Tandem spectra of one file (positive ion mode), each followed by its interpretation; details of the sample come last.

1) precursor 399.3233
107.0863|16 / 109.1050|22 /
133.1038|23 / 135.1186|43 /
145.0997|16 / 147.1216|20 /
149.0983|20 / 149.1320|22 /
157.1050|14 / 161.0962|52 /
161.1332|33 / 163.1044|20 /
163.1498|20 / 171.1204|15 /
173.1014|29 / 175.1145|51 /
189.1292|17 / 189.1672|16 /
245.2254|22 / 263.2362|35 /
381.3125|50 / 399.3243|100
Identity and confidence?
The ion is C27H43O2+. A better scan would help confirm this. Observed at 7.4 min.

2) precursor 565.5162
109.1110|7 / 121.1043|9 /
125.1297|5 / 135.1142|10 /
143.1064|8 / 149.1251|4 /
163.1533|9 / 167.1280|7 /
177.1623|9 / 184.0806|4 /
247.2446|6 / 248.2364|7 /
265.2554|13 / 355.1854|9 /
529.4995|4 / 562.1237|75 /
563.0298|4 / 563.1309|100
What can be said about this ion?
Tentative composition C36H69O4+. Some main peaks are unassigned, so the spectrum may be mixed. Observed at 7.6 min.

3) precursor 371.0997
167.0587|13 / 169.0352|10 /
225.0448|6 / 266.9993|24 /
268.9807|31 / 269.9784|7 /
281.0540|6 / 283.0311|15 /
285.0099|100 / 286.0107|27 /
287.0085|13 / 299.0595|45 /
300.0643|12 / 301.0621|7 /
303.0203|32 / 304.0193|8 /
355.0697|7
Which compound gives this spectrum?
Reads as siloxane background ion. Estimated probability 0.95. Observed at 7.7 min.

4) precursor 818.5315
146.9828|8 (C2H5NaO4P+) / 184.0744|100 /
185.0768|11 / 635.4671|12 /
636.4685|4 / 759.4531|7
Identity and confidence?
Tentative composition C44H78NNaO9P+. Estimated probability 0.83. Observed at 7.8 min.

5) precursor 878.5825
146.9840|100 (C4H4O4P+) / 164.9937|10 (C2H7NaO5P+) /
184.0770|26 (C12H10NO+) / 604.5330|8 /
605.5521|14 / 606.5509|5 /
625.5164|9 / 626.5069|7 /
627.5339|34 / 628.5322|19 /
750.4871|5 / 751.4668|16 /
751.5253|42 / 752.5115|23 /
808.5740|23 / 809.5865|10 /
810.4391|6 / 810.6007|71 /
811.5228|8 / 811.5922|40 (C46H84O9P+ (CH2NNaO lost)) /
812.6122|9 / 813.5781|5
Best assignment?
Tentative composition C47H86NNaO10P+. Another ion of the same compound would help confirm this. Estimated probability 0.54. Observed at 7.8 min.

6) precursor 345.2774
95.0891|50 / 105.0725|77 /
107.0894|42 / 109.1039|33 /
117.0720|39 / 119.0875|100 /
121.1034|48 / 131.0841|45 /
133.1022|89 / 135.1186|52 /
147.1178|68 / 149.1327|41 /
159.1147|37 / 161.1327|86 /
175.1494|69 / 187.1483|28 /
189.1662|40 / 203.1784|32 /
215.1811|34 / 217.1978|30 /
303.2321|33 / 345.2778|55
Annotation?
Precursor loses C3H6 to 303.2321. Fragments with one fitting formula: 161.1327 C12H17+, 149.1327 C11H17+, 147.1178 C11H15+, 133.1022 C10H13+. Observed at 8.0 min.

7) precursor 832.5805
146.9829|37 (C2H5NaO4P+) / 184.0741|100 /
185.0771|8 / 341.3075|5 (C21H41O3+) /
627.5383|7 / 649.5126|28 /
650.5174|15 / 651.5281|9 /
652.5947|6 / 653.5515|7 /
773.5135|17 (C43H75NaO8P+ (C3H9N lost)) / 774.5098|8 (C42H74NNaO8P+ (C4H10 lost)) /
775.5177|6 / 777.5451|5 /
832.5754|16 (C46H84NNaO8P+ (precursor))
Which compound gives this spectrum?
Tentative composition C46H84NNaO8P+. Class: Glycerophospholipids. Estimated probability 0.61. Observed at 8.1 min.

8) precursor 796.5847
146.9826|20 / 184.0740|100 (C5H15NO4P+) /
613.5109|6 / 617.4518|26 (C34H66O7P+ (C11H17NO lost)) /
737.5078|7 / 741.4451|28 /
742.4492|5 / 751.5235|4 /
782.5671|7 (C44H81NO8P+ (CH2 lost)) / 788.6155|7 /
796.5749|13
Identity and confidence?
Tentative composition C45H83NO8P+. Observed at 8.4 min.

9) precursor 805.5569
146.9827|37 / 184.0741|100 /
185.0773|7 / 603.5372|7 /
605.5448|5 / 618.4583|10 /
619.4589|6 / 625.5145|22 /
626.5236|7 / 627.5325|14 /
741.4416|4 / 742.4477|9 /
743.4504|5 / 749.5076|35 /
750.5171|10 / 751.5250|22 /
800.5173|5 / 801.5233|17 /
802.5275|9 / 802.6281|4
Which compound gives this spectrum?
Tentative composition C46H79NO8P+. What was isolated is the M+1 isotope of that ion. Estimated probability 0.52. Observed at 8.5 min.

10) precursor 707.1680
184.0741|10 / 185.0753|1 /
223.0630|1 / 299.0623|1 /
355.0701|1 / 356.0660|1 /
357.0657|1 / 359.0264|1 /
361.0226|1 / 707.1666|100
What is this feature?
Reads as siloxane background ion. A better scan would help confirm this. Estimated probability 0.93. Observed at 8.5 min.

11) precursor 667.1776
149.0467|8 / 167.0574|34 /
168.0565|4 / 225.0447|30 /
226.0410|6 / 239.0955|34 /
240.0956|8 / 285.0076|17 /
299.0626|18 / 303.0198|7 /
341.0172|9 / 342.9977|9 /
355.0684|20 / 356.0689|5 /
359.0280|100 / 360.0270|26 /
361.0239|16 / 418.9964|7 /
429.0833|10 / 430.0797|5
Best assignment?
Reads as siloxane background ion. Estimated probability 0.95. Observed at 8.6 min.

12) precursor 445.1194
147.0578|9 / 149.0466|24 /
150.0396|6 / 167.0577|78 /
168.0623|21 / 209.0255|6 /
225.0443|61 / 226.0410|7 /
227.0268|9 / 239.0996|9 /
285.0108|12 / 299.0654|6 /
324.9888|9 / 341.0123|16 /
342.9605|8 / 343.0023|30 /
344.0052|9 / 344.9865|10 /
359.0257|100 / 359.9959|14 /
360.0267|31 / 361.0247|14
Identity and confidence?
Reads as siloxane background ion. Estimated probability 0.95. Observed at 8.6 min.

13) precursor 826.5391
146.9837|34 (C4H4O4P+) / 184.0743|100 (C5H15NO4P+) /
185.0776|6 / 621.4781|4 /
641.4988|5 / 641.5461|6 /
642.5392|4 / 643.4684|23 /
644.4748|11 / 767.4661|10 (C45H68O8P+ (C3H9N lost)) /
768.4645|7 (C44H67NO8P+ (C4H10 lost)) / 824.6103|6 /
826.5390|10 (C48H77NO8P+ (precursor))
Best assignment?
Tentatively the lipid PC 40:9;O (C48H78NO9P, [M+H-H2O]+). A better scan would help confirm this. Estimated probability 0.60. Observed at 8.6 min.

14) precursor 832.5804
146.9837|56 (C4H4O4P+) / 164.9954|7 /
184.0743|100 / 185.0784|8 /
489.2391|6 (C25H39NaO6P+) / 627.5374|9 /
629.5596|7 / 630.5467|6 /
631.5540|6 / 649.5217|28 /
650.5035|12 / 651.5320|17 /
652.5345|9 / 652.6002|12 /
653.5519|11 / 773.5058|18 (C43H75NaO8P+ (C3H9N lost)) /
774.5043|9 (C42H74NNaO8P+ (C4H10 lost)) / 775.5162|12 (C42H75NNaO8P+•) /
776.5319|6 / 776.5901|6 (C44H84NNaO6P+ (C2O2 lost)) /
777.5439|8 / 832.5802|20 (C46H84NNaO8P+ (precursor))
What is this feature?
Tentative composition C46H84NNaO8P+. Class: Glycerophospholipids. Estimated probability 0.61. Observed at 8.7 min.

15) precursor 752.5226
146.9834|38 / 184.0744|100 (C5H15NO4P+) /
547.4711|10 (C35H63O4+) / 569.4519|22 /
570.4579|7 / 693.4463|12 (C39H66O8P+ (C3H9N lost)) /
694.4505|6 / 752.5213|12 (C42H75NO8P+ (precursor))
Which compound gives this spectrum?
Tentative composition C42H75NO8P+. Estimated probability 0.50. Observed at 8.9 min.

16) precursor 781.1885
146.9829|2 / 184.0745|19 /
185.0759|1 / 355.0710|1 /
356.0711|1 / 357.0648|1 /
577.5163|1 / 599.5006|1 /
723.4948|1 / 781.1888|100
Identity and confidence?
Reads as siloxane background ion. A better scan would help confirm this. Estimated probability 0.93. Observed at 8.9 min.

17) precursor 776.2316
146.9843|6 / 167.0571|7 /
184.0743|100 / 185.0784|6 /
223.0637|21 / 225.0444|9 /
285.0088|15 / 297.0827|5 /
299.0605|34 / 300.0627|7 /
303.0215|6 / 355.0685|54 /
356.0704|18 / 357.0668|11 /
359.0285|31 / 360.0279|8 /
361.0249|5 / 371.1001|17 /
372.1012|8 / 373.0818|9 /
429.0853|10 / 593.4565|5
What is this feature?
Reads as siloxane background ion. A better scan would help confirm this. Estimated probability 0.93. Observed at 8.9 min.

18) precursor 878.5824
118.0893|11 / 146.9837|100 (C4H4O4P+) /
147.9884|7 / 165.0011|6 (C2H6NaO7+) /
605.5372|11 / 606.5570|6 /
625.4990|7 / 627.5308|37 /
628.5324|18 / 693.4826|7 /
695.4919|7 / 750.5172|9 /
751.5237|28 (C41H77NaO8P+ (C6H9NO2 lost)) / 752.5112|27 /
753.5440|8 / 808.5867|16 /
809.5552|8 / 810.5929|85 /
811.4904|8 / 811.5953|35 /
812.6096|21 / 814.5330|7
Best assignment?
Tentative composition C47H86NNaO10P+. Another ion of the same compound would help confirm this. Estimated probability 0.59. Observed at 9.0 min.

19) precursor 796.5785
146.9831|52 / 184.0743|100 (C5H15NO4P+) /
542.4937|17 (C36H64NO2+) / 543.4860|6 /
591.5374|11 (C38H71O4+) / 592.5275|5 /
613.5145|21 / 614.5253|8 (C36H73NO4P+ (C9H10O4 lost)) /
615.4663|6 / 615.5083|4 /
619.4688|4 (C34H68O7P+ (C11H15NO lost)) / 666.4799|15 (C42H67O4P+•) /
667.4785|12 / 725.5302|8 (C45H74O5P+ (H9NO3 lost)) /
725.5619|8 / 726.5053|4 (C40H73NO8P+ (C5H10 lost)) /
726.5601|7 / 737.4973|18 /
738.5005|7 / 739.5184|5 /
796.5818|12 (C45H83NO8P+ (precursor))
Identity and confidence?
Tentative composition C45H83NO8P+. Class: Glycerophospholipids. Estimated probability 0.76. Observed at 9.0 min.

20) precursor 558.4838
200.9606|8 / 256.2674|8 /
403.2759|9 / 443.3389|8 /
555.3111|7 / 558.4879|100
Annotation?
Tentative composition C36H64NO3+. A better scan would help confirm this. Observed at 9.1 min.

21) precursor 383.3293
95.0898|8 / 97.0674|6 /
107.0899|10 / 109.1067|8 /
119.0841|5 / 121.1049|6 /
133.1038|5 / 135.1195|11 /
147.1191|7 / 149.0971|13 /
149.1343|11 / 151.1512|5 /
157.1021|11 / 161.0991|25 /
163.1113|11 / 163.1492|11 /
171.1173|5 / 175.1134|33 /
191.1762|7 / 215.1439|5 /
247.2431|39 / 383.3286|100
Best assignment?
Fragments with one fitting formula: 171.1173 C13H15+, 163.1492 C12H19+, 157.1021 C12H13+, 149.0971 C10H13O+. Observed at 9.1 min.

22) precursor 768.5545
109.1089|6 / 120.9681|10 (C2H2O4P+) /
146.9835|35 (C4H4O4P+) / 164.0076|36 /
184.0754|100 (C12H10NO+) / 185.0766|7 /
383.3249|13 / 384.3359|6 /
542.4958|11 (C36H64NO2+) / 605.5426|17 /
606.5516|7 / 624.5160|8 (C37H71NO4P+ (C6H8O4 lost)) /
627.5376|11 (C41H71O4+ (C2H8NO4P lost)) / 628.5381|12 /
666.4920|10 / 667.4615|7 /
725.4964|6 / 725.5363|7 /
726.5264|8 / 727.4765|6 /
766.4824|17 / 768.5621|5 (C43H79NO8P+ (precursor))
What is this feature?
Tentative composition C43H79NO8P+. Class: Glycerophospholipids. Estimated probability 0.80. Observed at 9.1 min.

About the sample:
Source given for the study: animalia
MS platform: maXis
Preparation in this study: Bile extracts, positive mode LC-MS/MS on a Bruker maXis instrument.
Method: positive mode LC-MS/MS, maXis
Material: bile
Data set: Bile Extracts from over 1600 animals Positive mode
